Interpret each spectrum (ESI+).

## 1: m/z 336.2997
336.2996|100 [C20H38N3O+ precursor]
139.0750|15 [C6H9N3O+•]
126.0681|10
266.2853|8 [C18H36N+ (loss of C2H2N2O)]
308.3037|5
140.0817|3 [C6H10N3O+]
124.0502|2 [C5H6N3O+]
309.3026|1
267.2878|1
294.2783|1 [C19H36NO+ (loss of CH2N2)]
318.2961|1
334.3081|1
153.0905|1
133.0698|1
224.1801|1
256.8772|1
264.2441|1
319.3011|1
ID: Best ion formula, uncertain: C20H38N3O+. This scan alone may not settle the call. Observed at 6.2 min.

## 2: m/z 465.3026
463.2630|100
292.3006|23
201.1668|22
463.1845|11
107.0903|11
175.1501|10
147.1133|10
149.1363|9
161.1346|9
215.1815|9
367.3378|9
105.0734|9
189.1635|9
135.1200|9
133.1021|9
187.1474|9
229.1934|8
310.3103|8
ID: Ion formula C27H45O4S+; adduct and structure open. This scan alone may not settle the call. Some main peaks are unassigned, so the spectrum may be mixed. Observed at 6.2 min.

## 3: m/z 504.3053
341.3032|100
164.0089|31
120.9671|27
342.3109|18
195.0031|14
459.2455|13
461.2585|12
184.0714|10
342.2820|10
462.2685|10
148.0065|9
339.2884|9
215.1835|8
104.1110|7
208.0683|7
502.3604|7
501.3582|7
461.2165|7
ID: Ion formula C23H48NNaO7P+; adduct and structure open. This scan alone may not settle the call. Observed at 6.3 min.

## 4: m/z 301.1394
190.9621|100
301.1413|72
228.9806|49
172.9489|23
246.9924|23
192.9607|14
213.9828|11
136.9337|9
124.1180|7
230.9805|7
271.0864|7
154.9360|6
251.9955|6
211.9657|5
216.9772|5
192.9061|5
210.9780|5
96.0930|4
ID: Best ion formula, uncertain: C16H22NaO4+. This ion alone may not settle the call. Some main peaks are unassigned, so the spectrum may be mixed. Observed at 6.3 min.

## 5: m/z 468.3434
98.9862|100
155.0123|63
327.3250|39 [C21H43O2+]
142.0272|29 [C2H9NO4P+]
173.0220|29 [C3H10O6P+]
425.3051|24 [C21H46O6P+ (loss of C2H5N)]
124.0216|21
121.0704|16
197.1172|15 [C11H17O3+]
135.0855|15
165.0931|14
103.0383|14 [C4H7O3+]
177.0977|12
294.3162|10 [C20H40N+]
144.1012|8 [C7H14NO2+]
179.0930|7
328.3187|7
155.1793|7 [C11H23+]
ID: Likely the lipid LPE O-18:0 (C23H50NO6P, [M+H]+). Observed at 6.5 min.

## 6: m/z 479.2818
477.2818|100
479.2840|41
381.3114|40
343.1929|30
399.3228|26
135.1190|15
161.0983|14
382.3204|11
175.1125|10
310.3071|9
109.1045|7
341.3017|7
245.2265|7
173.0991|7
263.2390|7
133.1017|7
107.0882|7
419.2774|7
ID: Low-mass fragments fit 133.1017 C10H13+. Observed at 6.6 min.

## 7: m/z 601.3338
341.3039|100 [C21H41O3+]
342.3069|21
155.0126|16
601.3364|11 [C27H54O12P+ precursor]
199.0220|11
98.9881|8
217.0338|8 [C8H9O7+]
148.0031|4
173.0225|3
261.0453|3
343.3141|3
335.0732|3
341.2228|3
261.0266|3
309.1916|2
544.2590|2
ID: Likely the lipid LPI 18:0 (C27H53O12P, [M+H]+). Observed at 6.7 min.

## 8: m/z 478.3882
365.2833|100 [C26H37O+]
225.1641|48 [C17H21+]
239.1783|44
159.1199|32
347.2749|32 [C26H35+]
383.2955|31 [C26H39O2+ (loss of C3H13NO2)]
366.2897|30
199.1463|26
197.1325|26 [C15H17+]
341.3048|22 [C21H41O3+]
145.1082|22
381.3178|22 [C27H41O+ (loss of C2H11NO3)]
213.1658|22 [C16H21+]
252.1886|21 [C19H24+•]
211.1494|19 [C16H19+]
163.1469|17
231.1777|17
171.1177|17 [C13H15+]
ID: Best ion formula, uncertain: C29H52NO4+. Observed at 6.8 min.

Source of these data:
Source given for the study: animalia
Mass spectrometer: maXis
Preparation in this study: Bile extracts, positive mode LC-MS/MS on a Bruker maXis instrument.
Material: bile
Method: positive mode LC-MS/MS, maXis
Study: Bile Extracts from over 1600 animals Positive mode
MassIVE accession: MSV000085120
